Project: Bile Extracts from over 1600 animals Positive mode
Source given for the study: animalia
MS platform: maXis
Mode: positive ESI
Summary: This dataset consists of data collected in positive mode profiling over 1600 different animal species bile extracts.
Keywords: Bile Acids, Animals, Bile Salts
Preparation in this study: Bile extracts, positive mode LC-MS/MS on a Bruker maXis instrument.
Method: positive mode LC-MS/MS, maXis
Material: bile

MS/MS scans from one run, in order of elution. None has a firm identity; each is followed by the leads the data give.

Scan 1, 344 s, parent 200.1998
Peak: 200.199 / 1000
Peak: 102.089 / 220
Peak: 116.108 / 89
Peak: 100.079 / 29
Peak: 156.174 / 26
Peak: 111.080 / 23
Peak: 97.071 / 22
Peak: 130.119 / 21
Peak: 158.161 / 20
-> Ion formula C12H26NO+; adduct and structure open. A better scan would help confirm this.

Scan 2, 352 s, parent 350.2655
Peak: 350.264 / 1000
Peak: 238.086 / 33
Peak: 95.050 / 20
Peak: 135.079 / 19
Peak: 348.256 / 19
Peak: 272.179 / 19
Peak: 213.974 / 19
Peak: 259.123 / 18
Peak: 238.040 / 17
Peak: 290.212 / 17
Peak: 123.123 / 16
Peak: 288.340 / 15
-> Ion formula probably C19H37NNaO3+. This ion alone may not settle the call.

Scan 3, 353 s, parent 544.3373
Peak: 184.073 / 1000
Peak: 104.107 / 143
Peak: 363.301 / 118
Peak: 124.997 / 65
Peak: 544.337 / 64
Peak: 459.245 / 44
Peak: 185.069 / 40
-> Assigned ions: 459.245 C23H40O7P+, 184.073 C5H15NO4P+, 104.107 C5H14NO+. Ion C28H51NO7P+, likely [M+H]+ of C28H50NO7P; structure open. Likely class: Glycerophospholipids. Estimated probability 0.89.

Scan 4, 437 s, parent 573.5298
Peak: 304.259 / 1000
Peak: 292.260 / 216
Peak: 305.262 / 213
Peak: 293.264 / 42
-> Ion C35H70N2NaO2+, likely [M+Na]+ of C35H70N2O2; structure open. This ion alone may not settle the call. Estimated probability 0.78.

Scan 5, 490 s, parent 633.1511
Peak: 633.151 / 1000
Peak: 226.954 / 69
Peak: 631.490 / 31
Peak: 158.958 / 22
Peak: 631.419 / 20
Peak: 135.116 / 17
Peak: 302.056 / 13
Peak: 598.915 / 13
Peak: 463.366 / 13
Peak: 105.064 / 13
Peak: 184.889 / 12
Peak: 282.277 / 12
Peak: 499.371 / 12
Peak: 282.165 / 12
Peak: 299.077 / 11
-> Reads as siloxane background ion. A better scan would help confirm this. Estimated probability 0.82.

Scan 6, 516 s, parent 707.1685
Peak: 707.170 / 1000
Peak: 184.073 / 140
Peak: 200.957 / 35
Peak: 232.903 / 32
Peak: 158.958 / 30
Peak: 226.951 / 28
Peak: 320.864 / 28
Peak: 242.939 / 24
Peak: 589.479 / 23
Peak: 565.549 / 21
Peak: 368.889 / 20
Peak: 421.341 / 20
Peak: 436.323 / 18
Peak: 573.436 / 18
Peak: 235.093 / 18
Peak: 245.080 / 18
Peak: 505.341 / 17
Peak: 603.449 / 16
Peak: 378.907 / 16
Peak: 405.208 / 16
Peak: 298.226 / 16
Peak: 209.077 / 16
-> Reads as siloxane background ion. A better scan would help confirm this. Estimated probability 0.93.

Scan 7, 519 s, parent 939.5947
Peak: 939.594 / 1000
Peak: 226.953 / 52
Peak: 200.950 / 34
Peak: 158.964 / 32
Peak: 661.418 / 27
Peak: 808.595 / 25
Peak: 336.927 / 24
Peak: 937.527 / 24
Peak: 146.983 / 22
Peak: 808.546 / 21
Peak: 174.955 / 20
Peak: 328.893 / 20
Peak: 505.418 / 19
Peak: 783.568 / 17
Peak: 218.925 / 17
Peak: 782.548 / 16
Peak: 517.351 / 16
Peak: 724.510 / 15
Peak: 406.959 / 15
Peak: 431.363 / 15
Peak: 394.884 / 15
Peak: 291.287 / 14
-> Ion formula probably C51H88O13P+. A better scan would help confirm this.

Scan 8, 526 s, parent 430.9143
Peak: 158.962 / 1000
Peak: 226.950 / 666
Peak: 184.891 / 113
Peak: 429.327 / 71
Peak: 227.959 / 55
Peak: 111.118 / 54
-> Likely salt cluster ion: C6O6F9Na4+. Estimated probability 0.95.

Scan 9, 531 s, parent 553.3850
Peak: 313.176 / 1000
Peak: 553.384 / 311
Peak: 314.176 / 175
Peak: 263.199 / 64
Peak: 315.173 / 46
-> Ion formula probably C30H58NaO5S+. This ion alone may not settle the call. Some main peaks are unassigned, so the spectrum may be mixed.

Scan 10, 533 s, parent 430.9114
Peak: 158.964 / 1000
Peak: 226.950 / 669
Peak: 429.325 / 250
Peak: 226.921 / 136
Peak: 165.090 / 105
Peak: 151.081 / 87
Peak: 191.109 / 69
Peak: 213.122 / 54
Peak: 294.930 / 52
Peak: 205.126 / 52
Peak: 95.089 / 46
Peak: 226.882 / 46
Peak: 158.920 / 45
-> Reads as inorganic or metal-containing ion. Estimated probability 0.80.

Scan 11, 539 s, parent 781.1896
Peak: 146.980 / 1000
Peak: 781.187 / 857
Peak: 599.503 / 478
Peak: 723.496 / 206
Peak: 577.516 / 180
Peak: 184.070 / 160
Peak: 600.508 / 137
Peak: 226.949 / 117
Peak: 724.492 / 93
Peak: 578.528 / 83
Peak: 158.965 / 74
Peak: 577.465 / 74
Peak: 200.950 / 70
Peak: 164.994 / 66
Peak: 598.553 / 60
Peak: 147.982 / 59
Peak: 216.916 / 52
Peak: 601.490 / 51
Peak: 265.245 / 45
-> Reads as siloxane background ion. A better scan would help confirm this. Estimated probability 0.93.

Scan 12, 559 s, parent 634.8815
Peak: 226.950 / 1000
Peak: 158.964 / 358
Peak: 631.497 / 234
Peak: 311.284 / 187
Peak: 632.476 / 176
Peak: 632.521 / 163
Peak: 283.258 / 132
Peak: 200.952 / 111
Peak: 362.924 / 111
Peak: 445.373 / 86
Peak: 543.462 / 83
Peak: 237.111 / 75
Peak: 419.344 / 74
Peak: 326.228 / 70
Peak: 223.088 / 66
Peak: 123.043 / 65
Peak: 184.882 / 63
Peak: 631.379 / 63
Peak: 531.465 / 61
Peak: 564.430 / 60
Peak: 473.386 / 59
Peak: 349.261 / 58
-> Reads as inorganic or metal-containing ion. A better scan would help confirm this. Estimated probability 0.76.

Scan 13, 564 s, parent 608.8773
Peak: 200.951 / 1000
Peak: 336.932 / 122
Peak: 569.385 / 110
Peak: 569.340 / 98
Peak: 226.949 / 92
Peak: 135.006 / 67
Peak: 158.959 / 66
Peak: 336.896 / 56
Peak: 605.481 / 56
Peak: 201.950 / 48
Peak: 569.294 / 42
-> Reads as inorganic or metal-containing ion. Estimated probability 0.80.

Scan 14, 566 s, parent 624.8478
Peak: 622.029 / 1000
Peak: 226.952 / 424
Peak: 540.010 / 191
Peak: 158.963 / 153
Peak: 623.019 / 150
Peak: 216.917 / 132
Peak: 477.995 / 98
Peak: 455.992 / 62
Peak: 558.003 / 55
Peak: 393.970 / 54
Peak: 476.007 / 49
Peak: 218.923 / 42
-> Reads as inorganic or metal-containing ion. A better scan would help confirm this. Estimated probability 0.63.

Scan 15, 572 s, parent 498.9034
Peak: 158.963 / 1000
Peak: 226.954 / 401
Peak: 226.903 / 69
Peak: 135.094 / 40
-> Reads as inorganic or metal-containing ion. A better scan would help confirm this. Estimated probability 0.75.
